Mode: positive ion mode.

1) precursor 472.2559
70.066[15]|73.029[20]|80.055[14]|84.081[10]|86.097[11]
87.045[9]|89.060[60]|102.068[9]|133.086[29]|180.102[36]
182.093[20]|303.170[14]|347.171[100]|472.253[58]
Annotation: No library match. Formula: undetermined. Low-mass fragments fit 133.086 C6H13O3+, 89.060 C4H9O2+, 87.045 C4H7O2+, 86.097 C5H12N+, 84.081 C5H10N+, 73.029 C3H5O2+, 70.066 C4H8N+. Possible markers: 133.086 (polyethylene glycol unit), 89.060 (polyethylene glycol unit), 70.066 (proline immonium). Elutes at 3.1 min.

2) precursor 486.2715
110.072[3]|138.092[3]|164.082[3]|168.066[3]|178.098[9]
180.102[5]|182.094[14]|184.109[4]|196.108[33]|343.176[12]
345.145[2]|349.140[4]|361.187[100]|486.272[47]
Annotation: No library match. Formula: undetermined. Elutes at 3.2 min.

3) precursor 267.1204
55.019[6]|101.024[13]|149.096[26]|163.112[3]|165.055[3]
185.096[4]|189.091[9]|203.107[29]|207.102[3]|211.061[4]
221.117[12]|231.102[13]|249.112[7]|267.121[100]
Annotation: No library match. Formula: undetermined. Low-mass fragments fit 101.024 C4H5O3+. Elutes at 3.2 min.

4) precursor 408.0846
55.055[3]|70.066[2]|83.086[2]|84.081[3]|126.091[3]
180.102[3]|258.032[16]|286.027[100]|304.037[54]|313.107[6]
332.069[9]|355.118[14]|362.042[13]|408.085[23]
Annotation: [M+H]+ of C19H18ClNO7; best candidate, uncertain: CCOC(=O)c1c(COCC(=O)O)nc(C)c(C(=O)O)c1-c1ccccc1Cl. Elutes at 3.2 min.
Candidates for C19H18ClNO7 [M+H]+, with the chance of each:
- CCOC(=O)c1c(COCC(=O)O)nc(C)c(C(=O)O)c1-c1ccccc1Cl, p=68%
- CCOC(=O)c1c(C)nc(CO)c(C(=O)OCC(=O)O)c1-c1ccccc1Cl (in silico), p=3%
- something else, p=29%
Peak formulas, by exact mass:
- 258.032 = C14H9ClNO2+
- 286.027 = C15H9ClNO3+
- 304.037 = C15H11ClNO4+
- 332.069 = C17H15ClNO4+ (loss of C2H4O3)
- 408.085 = C19H19ClNO7+ (precursor)

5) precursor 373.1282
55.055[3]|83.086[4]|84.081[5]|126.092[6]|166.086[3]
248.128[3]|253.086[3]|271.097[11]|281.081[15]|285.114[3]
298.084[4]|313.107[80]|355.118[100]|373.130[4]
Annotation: Likely formula C20H20O7 ([M+H]+, ion C20H21O7+). Elutes at 3.2 min.
Peak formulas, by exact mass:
- 83.086 = C6H11+
- 271.097 = C16H15O4+
- 281.081 = C17H13O4+ (loss of C3H8O3)
- 313.107 = C18H17O5+ (loss of C2H4O2)
- 355.118 = C20H19O6+ (loss of H2O)
- 373.130 = C20H21O7+ (precursor)

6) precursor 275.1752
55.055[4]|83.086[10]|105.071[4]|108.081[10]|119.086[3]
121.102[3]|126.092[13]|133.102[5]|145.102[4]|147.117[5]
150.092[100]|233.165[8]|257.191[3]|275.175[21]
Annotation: Likely formula C16H22N2O2 ([M+H]+, ion C16H23N2O2+). Elutes at 3.3 min.
Peak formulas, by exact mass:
- 55.055 = C4H7+
- 83.086 = C6H11+
- 108.081 = C7H10N+
- 126.092 = C7H12NO+
- 133.102 = C10H13+
- 147.117 = C11H15+
- 150.092 = C9H12NO+
- 233.165 = C14H21N2O+ (loss of C2H2O)
- 275.175 = C16H23N2O2+ (precursor)

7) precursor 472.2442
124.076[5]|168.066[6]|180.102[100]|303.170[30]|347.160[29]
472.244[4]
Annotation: Tentative composition C25H34N3O6+. This scan alone may not settle the call. Elutes at 3.3 min.
Peak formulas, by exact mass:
- 124.076 = C7H10NO+
- 168.066 = C8H10NO3+
- 180.102 = C10H14NO2+
- 303.170 = C17H23N2O3+
- 347.160 = C18H23N2O5+
- 472.244 = C25H34N3O6+ (precursor)

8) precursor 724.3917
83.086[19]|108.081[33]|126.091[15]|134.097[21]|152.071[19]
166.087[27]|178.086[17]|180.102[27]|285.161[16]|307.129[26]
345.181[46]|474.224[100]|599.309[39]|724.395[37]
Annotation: Tentative composition C38H54N5O9+. Elutes at 3.3 min.
Peak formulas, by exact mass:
- 83.086 = C6H11+
- 108.081 = C7H10N+
- 126.091 = C7H12NO+
- 134.097 = C9H12N+
- 152.071 = C8H10NO2+
- 166.087 = C9H12NO2+
- 178.086 = C10H12NO2+
- 180.102 = C10H14NO2+
- 285.161 = C17H21N2O2+
- 307.129 = C15H19N2O5+
- 474.224 = C24H32N3O7+
- 599.309 = C31H43N4O8+
- 724.395 = C38H54N5O9+ (precursor)

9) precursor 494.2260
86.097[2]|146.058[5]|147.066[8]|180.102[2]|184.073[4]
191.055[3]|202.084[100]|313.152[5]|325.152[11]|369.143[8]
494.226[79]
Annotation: Tentative composition C25H33N3NaO6+. This ion alone may not settle the call. Elutes at 3.3 min.
Peak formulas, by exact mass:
- 146.058 = C7H9NNaO+
- 147.066 = C6H11O4+
- 202.084 = C10H13NNaO2+
- 325.152 = C17H22N2NaO3+
- 369.143 = C18H22N2NaO5+
- 494.226 = C25H33N3NaO6+ (precursor)

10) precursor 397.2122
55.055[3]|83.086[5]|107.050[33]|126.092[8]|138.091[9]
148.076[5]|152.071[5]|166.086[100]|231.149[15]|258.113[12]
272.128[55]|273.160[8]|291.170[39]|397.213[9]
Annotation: Tentative composition C23H29N2O4+. Elutes at 3.3 min.
Peak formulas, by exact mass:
- 83.086 = C6H11+
- 107.050 = C7H7O+
- 126.092 = C7H12NO+
- 138.091 = C8H12NO+
- 148.076 = C9H10NO+
- 152.071 = C8H10NO2+
- 166.086 = C9H12NO2+
- 231.149 = C14H19N2O+
- 258.113 = C15H16NO3+
- 272.128 = C16H18NO3+
- 291.170 = C16H23N2O3+
- 397.213 = C23H29N2O4+ (precursor)

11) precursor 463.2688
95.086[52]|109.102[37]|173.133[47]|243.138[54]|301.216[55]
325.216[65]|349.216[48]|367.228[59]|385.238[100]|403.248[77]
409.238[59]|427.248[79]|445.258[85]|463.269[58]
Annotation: Tentative composition C26H39O7+. Elutes at 3.4 min.
Peak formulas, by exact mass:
- 95.086 = C7H11+
- 109.102 = C8H13+
- 173.133 = C13H17+
- 243.138 = C16H19O2+
- 301.216 = C20H29O2+
- 325.216 = C22H29O2+
- 349.216 = C24H29O2+
- 367.228 = C24H31O3+ (loss of C2H8O4)
- 385.238 = C24H33O4+ (loss of C2H6O3)
- 403.248 = C24H35O5+ (loss of C2H4O2)
- 409.238 = C26H33O4+ (loss of 3 H2O)
- 427.248 = C26H35O5+ (loss of 2 H2O)
- 463.269 = C26H39O7+ (precursor)

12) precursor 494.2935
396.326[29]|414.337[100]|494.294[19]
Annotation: Tentative composition C27H44NO5S+. Elutes at 3.5 min.
Peak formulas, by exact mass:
- 396.326 = C27H42NO+ (loss of H2O4S)
- 414.337 = C27H44NO2+ (loss of SO3)
- 494.294 = C27H44NO5S+ (precursor)

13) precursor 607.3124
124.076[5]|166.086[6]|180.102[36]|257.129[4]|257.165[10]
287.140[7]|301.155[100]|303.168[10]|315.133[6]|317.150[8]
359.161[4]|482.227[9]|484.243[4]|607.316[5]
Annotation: Likely formula C33H42N4O7 ([M+H]+, ion C33H43N4O7+). Elutes at 3.5 min.
Peak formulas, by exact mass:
- 124.076 = C7H10NO+
- 166.086 = C9H12NO2+
- 180.102 = C10H14NO2+
- 257.129 = C15H17N2O2+
- 257.165 = C16H21N2O+
- 287.140 = C16H19N2O3+
- 301.155 = C17H21N2O3+
- 303.168 = C12H23N4O5+
- 317.150 = C17H21N2O4+
- 607.316 = C33H43N4O7+ (precursor)

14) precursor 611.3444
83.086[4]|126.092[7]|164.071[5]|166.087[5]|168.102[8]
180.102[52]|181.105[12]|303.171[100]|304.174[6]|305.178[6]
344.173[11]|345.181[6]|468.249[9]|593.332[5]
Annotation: Likely formula C33H46N4O7 ([M+H]+, ion C33H47N4O7+). Elutes at 3.5 min.
Peak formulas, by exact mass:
- 83.086 = C6H11+
- 126.092 = C7H12NO+
- 164.071 = C9H10NO2+
- 166.087 = C9H12NO2+
- 168.102 = C9H14NO2+
- 180.102 = C10H14NO2+
- 303.171 = C17H23N2O3+
- 344.173 = C19H24N2O4+•
- 345.181 = C19H25N2O4+
- 468.249 = C26H34N3O5+

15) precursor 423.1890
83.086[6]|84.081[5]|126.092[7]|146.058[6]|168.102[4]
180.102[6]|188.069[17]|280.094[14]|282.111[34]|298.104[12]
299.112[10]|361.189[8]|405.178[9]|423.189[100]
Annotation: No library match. Formula: undetermined. Low-mass fragments fit 126.092 C7H12NO+, 84.081 C5H10N+, 83.086 C6H11+. Elutes at 3.5 min.

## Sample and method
Species: Homo sapiens
Instrument: Q Exactive
Study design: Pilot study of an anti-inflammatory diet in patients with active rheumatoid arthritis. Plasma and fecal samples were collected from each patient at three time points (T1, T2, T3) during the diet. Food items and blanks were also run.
Clinical group: rheumatoid arthritis
Material: feces
Method: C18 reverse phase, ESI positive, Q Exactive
Extract: methanol-water (1:1)
Time: visit T1
Treatment: anti-inflammatory diet
Dataset: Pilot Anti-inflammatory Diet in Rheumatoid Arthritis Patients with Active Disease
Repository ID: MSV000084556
